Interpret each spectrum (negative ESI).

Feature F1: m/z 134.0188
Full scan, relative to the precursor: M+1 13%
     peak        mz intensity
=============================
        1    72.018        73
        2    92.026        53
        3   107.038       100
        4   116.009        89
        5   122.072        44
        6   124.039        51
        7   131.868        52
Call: Ion formula probably C5HN4O-. What was isolated is the M+1 isotope of that ion. Elutes at 13.8 min. Collision energy 53.

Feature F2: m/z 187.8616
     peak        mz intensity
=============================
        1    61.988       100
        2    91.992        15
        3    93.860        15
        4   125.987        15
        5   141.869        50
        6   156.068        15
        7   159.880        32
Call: Reads as inorganic or metal-containing ion. This scan alone may not settle the call. Elutes at 13.8 min. Collision energy 53.

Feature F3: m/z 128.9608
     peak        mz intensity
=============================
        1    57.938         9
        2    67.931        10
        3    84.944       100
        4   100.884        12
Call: Reads as inorganic or metal-containing ion. The spectrum may be mixed. Elutes at 13.8 min. Collision energy 53.

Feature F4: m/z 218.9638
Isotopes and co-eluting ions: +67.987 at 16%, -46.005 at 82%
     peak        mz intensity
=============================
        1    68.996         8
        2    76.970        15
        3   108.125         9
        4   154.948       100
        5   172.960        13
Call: Ion formula probably C3H7O7S2-. Elutes at 13.8 min. Collision energy 53.
Annotated peaks: 172.960 = C2H5O5S2- (CH2O2 lost); 154.948 = C2H3O4S2- (CH2O2 + H2O lost); 76.970 = CHO2S- (C2H6O5S lost)

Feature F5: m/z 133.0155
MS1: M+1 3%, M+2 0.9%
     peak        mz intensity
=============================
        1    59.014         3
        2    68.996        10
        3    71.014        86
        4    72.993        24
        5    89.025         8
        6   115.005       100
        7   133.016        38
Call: Ion formula probably C5HN4O-. This scan alone may not settle the call. Elutes at 13.8 min. Collision energy 53.

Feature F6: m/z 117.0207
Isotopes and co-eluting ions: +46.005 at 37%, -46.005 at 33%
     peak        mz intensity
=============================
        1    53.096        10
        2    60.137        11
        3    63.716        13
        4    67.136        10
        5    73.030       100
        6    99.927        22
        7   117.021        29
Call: Ion formula probably C5HN4-. Another ion of the same compound would help confirm this. Elutes at 13.9 min. Collision energy 53.

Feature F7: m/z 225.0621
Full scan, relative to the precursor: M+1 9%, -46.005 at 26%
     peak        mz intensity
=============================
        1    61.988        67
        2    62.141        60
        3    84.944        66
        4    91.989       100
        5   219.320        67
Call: Ion formula probably C7H13O8-. This scan alone may not settle the call. Much of the strong signal is not assigned to this ion. Elutes at 13.9 min. Collision energy 53.

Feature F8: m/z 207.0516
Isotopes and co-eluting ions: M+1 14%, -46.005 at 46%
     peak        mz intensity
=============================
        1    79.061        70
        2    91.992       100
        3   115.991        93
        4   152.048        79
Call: Ion formula probably C7H11O7-. This scan alone may not settle the call. Much of the strong signal is not assigned to this ion. Elutes at 13.9 min. Collision energy 53.

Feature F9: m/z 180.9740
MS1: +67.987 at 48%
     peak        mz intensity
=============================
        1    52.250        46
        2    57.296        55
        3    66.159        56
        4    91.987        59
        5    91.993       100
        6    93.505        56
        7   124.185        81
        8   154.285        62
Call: Reads as inorganic or metal-containing ion. This scan alone may not settle the call. Elutes at 13.9 min. Collision energy 53.

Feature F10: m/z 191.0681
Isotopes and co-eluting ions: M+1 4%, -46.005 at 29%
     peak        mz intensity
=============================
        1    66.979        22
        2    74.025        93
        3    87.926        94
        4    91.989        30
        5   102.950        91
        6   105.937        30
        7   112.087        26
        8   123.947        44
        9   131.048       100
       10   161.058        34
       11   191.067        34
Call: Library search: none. Formula: undetermined. Neutral losses: CH2O to 161.058, C2H4O2 to 131.048. Fragments with one fitting formula: 74.025 C2H4NO2-. Possible markers: 74.025 (glycinate). Elutes at 13.9 min. Collision energy 53.

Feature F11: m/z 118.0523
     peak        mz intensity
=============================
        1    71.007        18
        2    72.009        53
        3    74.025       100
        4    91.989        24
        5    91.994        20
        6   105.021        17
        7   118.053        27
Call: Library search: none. Formula: undetermined. Fragments with one fitting formula: 74.025 C2H4NO2-, 72.009 C2H2NO2-. Possible markers: 74.025 (glycinate). Elutes at 13.9 min. Collision energy 53.

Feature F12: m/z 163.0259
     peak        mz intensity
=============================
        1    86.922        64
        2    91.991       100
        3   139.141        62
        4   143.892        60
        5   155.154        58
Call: Ion formula probably C6H3N4O2-. Much of the strong signal is not assigned to this ion. The spectrum may be mixed. Elutes at 13.9 min. Collision energy 53.

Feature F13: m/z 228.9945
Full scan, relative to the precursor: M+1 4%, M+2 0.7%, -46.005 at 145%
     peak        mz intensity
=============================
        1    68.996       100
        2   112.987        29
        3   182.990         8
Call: Ion formula probably C4H3F6O4-. Elutes at 14.0 min. Collision energy 53.
Annotated peaks: 182.990 = C3HF6O2- (CH2O2 lost); 68.996 = CF3- (C3H3F3O4 lost)

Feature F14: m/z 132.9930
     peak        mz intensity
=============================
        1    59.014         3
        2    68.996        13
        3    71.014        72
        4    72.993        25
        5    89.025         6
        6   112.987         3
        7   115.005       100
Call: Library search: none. Formula: undetermined. Fragments with one fitting formula: 71.014 C3H3O2-. The spectrum may be mixed. Elutes at 14.0 min. Collision energy 53.

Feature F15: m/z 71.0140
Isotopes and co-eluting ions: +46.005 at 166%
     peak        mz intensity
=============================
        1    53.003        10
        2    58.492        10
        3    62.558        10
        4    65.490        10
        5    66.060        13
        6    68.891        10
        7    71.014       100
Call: Ion formula probably C3H3O2-. Elutes at 14.0 min. Collision energy 53.

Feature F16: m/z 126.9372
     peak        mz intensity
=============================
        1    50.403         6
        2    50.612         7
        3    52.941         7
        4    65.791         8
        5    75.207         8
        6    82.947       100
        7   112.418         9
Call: Reads as inorganic or metal-containing ion. This scan alone may not settle the call. Elutes at 14.0 min. Collision energy 53.

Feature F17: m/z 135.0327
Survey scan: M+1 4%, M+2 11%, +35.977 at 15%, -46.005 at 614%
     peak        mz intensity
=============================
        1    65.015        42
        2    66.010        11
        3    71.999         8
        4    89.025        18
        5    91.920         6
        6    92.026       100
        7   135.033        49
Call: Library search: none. Formula: undetermined. Neutral losses: HNCO to 92.026. Elutes at 14.0 min. Collision energy 53.

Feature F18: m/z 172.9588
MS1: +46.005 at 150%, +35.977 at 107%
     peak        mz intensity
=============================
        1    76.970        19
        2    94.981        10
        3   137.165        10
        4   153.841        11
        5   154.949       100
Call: Reads as inorganic or metal-containing ion. Elutes at 14.0 min. Collision energy 53.

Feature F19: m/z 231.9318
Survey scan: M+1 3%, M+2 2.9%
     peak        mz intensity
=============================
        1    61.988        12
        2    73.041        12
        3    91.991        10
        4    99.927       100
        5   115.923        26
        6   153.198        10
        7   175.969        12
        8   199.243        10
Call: Reads as inorganic or metal-containing ion. This scan alone may not settle the call. Elutes at 14.1 min. Collision energy 53.

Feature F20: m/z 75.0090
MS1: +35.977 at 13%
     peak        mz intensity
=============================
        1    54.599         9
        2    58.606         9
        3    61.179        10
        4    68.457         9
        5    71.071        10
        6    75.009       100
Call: The ion is C2H3O3-. This scan alone may not settle the call. Elutes at 14.1 min. Collision energy 53.

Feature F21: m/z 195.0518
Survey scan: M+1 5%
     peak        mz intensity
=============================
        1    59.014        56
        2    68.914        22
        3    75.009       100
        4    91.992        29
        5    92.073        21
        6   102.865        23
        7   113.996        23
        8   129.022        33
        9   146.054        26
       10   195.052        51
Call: Ion formula probably C6H11O7-. This scan alone may not settle the call. Elutes at 14.1 min. Collision energy 53.
Annotated peaks: 195.052 = precursor; 113.996 = C4H2O4-•; 75.009 = C2H3O3- (C4H8O4 lost); 59.014 = C2H3O2- (C4H8O5 lost)

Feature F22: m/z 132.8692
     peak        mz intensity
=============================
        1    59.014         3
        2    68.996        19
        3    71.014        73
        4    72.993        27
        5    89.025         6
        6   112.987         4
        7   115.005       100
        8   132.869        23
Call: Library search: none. Formula: undetermined. The spectrum may be mixed. Elutes at 14.1 min. Collision energy 53.

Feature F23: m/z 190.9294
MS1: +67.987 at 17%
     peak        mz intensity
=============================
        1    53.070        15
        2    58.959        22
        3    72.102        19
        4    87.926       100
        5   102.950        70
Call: Reads as inorganic or metal-containing ion. Elutes at 14.2 min. Collision energy 53.

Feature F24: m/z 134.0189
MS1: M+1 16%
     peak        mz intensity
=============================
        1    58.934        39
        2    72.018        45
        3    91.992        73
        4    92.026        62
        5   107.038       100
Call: Ion formula probably C5HN4O-. What was isolated is the M+1 isotope of that ion. Elutes at 14.2 min. Collision energy 53.

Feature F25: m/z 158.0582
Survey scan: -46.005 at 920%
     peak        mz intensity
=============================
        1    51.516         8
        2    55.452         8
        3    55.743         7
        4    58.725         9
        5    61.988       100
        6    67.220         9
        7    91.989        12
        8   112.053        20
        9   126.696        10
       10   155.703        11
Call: Ion formula probably C3H13NO4P-. Elutes at 14.2 min. Collision energy 53.

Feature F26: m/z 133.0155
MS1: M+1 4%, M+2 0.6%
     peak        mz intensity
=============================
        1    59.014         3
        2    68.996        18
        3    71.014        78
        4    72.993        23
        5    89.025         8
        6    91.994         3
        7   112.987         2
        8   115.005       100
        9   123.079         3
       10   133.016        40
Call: Ion formula probably C5HN4O-. This scan alone may not settle the call. Elutes at 14.2 min. Collision energy 53.

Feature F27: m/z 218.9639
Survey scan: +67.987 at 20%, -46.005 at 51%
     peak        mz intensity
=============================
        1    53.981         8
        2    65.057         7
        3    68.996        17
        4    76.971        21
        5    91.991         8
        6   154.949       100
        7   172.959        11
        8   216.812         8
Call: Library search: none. Formula: undetermined. Neutral losses: CH2O2 to 172.959, CH2O2 + H2O to 154.949. Elutes at 14.2 min. Collision energy 53.

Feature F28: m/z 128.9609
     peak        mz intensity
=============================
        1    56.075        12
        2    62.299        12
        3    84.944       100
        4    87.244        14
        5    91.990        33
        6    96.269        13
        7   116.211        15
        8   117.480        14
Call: Reads as inorganic or metal-containing ion. This scan alone may not settle the call. The spectrum may be mixed. Elutes at 14.2 min. Collision energy 53.

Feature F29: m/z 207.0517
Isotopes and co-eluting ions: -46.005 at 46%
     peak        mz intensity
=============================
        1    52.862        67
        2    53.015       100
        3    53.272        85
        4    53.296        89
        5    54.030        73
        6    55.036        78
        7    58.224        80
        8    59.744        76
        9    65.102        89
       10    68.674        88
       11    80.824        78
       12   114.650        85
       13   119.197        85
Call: Ion formula probably C7H11O7-. This scan alone may not settle the call. Much of the strong signal is not assigned to this ion. Elutes at 14.3 min. Collision energy 53.

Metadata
Acquired on: Thermo Q Exactive Orbitrap
Run type: pooled QC
Sample: sample source: Quality Control; chromatography: HILIC; Merck SeQuant ZIC-HILIC (150 x 2.1 mm, 5 µm); material: Duodenum
Dataset: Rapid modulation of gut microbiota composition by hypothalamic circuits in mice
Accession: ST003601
